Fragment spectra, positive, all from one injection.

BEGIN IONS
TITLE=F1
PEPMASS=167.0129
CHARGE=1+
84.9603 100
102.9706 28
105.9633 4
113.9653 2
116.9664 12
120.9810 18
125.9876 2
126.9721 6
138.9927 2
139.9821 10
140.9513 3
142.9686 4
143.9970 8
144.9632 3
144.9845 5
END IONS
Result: Reads as inorganic or metal-containing ion. Confidence 0.80. RT = 488 s

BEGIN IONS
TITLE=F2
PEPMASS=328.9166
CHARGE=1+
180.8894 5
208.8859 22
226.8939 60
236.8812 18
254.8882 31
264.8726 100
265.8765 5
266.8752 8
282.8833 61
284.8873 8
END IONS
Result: Reads as inorganic or metal-containing ion. Confidence 0.80. RT = 487 s

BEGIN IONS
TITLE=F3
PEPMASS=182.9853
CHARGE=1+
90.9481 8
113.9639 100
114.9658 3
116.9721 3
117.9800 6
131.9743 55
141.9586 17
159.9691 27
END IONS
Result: Reads as inorganic or metal-containing ion. Confidence 0.80. RT = 490 s

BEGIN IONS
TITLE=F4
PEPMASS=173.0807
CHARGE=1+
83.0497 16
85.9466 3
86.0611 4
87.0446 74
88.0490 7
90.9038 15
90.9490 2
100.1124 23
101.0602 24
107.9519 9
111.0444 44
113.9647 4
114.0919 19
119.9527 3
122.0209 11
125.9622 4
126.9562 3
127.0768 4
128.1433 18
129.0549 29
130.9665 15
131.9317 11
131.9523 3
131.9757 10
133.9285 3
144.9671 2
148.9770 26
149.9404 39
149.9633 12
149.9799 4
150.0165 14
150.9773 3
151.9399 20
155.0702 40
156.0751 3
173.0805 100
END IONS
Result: The ion is C8H13O4+. RT = 490 s

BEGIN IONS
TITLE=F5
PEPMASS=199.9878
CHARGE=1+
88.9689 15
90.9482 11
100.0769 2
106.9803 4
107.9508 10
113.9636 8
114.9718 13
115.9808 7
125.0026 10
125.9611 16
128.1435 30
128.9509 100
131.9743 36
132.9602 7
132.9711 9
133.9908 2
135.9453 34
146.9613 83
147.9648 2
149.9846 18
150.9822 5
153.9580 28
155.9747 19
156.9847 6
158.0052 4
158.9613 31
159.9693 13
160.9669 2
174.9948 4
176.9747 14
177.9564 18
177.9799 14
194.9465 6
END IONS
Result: Reads as inorganic or metal-containing ion. Confidence 0.80. RT = 486 s

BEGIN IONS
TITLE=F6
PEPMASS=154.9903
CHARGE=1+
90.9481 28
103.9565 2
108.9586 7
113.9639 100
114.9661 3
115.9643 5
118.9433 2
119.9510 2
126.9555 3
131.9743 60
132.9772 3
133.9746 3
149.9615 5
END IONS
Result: Reads as inorganic or metal-containing ion. Confidence 0.80. RT = 490 s

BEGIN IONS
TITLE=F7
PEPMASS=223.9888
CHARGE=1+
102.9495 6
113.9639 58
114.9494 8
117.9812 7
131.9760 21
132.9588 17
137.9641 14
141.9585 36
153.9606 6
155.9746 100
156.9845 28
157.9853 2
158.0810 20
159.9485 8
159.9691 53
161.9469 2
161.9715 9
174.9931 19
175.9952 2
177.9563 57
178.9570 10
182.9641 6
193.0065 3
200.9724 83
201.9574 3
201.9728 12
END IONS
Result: Reads as inorganic or metal-containing ion. Confidence 0.80. RT = 485 s

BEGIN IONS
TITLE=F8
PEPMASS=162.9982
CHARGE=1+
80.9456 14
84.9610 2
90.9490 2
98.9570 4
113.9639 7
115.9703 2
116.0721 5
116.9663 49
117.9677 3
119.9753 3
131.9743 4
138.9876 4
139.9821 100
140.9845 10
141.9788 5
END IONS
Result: Reads as inorganic or metal-containing ion. Confidence 0.80. RT = 486 s

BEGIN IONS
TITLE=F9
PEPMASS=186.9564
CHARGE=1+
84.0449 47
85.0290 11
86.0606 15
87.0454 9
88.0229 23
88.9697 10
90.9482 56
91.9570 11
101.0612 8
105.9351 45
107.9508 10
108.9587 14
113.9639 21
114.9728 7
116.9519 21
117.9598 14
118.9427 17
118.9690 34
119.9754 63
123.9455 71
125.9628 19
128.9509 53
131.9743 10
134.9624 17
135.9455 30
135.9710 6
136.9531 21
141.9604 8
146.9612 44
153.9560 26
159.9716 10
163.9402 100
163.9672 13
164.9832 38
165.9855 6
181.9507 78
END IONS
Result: Reads as inorganic or metal-containing ion. Confidence 0.80. RT = 486 s

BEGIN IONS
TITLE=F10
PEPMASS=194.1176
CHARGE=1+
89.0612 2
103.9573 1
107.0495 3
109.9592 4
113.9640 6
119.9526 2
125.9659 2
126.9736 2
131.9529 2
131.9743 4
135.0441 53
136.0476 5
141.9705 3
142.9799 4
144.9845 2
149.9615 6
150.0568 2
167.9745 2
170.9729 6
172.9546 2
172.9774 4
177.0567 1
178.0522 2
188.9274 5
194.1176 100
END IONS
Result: The ion is C11H16NO2+. This scan alone may not settle the call. Confidence 0.93. RT = 488 s.
Fragment ions: m/z 107.0495 C7H7O+ (C4H9NO lost); m/z 135.0441 C8H7O2+ (C3H9N lost); m/z 194.1176 C11H16NO2+ (precursor)

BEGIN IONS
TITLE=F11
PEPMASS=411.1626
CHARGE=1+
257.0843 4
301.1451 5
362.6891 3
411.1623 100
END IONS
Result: Tentative composition C22H21F2N4O2+. Confidence 0.54. RT = 490 s

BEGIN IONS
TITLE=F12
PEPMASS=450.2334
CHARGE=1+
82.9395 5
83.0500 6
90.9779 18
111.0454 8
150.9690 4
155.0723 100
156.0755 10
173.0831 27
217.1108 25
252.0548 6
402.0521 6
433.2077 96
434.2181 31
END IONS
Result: Tentative composition C20H36NO10+. Class: Carboxylic acids and derivatives. This scan alone may not settle the call. Confidence 0.86. RT = 487 s.
Fragment ions: m/z 83.0500 C5H7O+; m/z 155.0723 C11H9N+•; m/z 173.0831 C11H11NO+•; m/z 217.1108 C13H15NO2+•; m/z 433.2077 C20H33O10+ (NH3 lost)

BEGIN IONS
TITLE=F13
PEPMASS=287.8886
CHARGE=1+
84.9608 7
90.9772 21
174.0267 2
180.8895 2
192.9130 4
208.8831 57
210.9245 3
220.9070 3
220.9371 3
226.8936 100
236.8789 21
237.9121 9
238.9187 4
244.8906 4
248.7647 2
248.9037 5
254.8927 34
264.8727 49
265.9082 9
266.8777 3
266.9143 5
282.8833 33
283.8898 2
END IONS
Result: Reads as inorganic or metal-containing ion. Confidence 0.80. RT = 488 s

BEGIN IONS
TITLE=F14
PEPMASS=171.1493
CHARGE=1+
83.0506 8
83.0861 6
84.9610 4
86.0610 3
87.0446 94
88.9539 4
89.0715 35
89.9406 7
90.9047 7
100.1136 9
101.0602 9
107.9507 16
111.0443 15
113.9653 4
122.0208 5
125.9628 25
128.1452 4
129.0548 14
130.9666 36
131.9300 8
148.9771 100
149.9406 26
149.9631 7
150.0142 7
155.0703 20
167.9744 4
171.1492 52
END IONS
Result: Tentative composition C9H19N2O+. This spectrum alone may not be enough to confirm it. Some main peaks are unassigned, so the spectrum may be mixed. RT = 489 s

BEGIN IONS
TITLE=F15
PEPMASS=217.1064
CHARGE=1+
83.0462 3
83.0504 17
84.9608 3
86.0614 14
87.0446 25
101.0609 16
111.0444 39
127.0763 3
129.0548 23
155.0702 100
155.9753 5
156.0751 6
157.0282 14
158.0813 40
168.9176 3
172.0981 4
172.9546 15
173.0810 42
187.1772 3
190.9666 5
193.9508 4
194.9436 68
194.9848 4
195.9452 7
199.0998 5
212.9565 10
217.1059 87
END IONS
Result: Small ions: 129.0548 C6H9O3+, 111.0444 C6H7O2+, 87.0446 C4H7O2+. RT = 488 s

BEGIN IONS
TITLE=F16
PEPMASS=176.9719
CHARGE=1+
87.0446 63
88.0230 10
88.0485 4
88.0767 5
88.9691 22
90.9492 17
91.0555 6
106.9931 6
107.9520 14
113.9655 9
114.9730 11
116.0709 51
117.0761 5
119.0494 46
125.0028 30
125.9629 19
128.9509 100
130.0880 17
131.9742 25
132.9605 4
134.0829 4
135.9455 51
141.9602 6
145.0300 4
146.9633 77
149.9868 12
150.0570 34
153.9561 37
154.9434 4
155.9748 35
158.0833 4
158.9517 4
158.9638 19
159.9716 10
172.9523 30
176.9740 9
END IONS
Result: Tentative composition CH7O6P2+. This scan alone may not settle the call. Some main peaks are unassigned, so the spectrum may be mixed. RT = 489 s

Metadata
Source: Zea mays
Acquired on: Q-Exactive
Method: Q-Exactive LC-MS/MS
Health: healthy
Data set: 3D-Maize I
MassIVE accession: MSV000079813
